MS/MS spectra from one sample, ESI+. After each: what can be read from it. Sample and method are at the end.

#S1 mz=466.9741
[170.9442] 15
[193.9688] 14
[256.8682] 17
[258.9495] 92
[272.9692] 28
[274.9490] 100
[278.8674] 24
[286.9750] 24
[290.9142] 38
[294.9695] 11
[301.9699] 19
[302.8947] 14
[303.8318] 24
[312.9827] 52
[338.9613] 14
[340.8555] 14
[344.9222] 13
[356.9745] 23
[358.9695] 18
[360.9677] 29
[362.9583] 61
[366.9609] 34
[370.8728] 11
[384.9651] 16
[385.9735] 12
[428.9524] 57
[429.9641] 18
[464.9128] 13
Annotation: Reads as inorganic or metal-containing ion. Retention time: 2.5 min.

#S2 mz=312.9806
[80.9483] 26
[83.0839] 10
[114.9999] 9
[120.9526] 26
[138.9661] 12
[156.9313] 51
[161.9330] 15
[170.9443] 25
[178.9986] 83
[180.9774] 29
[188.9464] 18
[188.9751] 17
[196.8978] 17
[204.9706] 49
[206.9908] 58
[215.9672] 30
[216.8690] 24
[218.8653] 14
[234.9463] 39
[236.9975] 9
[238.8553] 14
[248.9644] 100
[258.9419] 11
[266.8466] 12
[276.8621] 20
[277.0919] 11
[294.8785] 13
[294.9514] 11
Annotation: Reads as inorganic or metal-containing ion. Retention time: 2.6 min.

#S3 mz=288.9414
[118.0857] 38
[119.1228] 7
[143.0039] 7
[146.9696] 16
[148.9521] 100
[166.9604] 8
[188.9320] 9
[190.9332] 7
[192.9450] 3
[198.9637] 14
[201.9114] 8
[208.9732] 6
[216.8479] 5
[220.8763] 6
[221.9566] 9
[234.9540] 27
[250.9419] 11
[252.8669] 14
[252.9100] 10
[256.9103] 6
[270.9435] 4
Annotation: Reads as inorganic or metal-containing ion. Retention time: 2.6 min.

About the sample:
Organism: Mus musculus
Mass spectrometer: 6545 Q-TOF LC/MS
Sample metadata: extract: chloroform-methanol-water (1:3:1); material: bronchoalveolar lavage fluid; latitude and longitude as deposited: 40.00 N, 83.02 W; treatment: untreated control; health: healthy
Study: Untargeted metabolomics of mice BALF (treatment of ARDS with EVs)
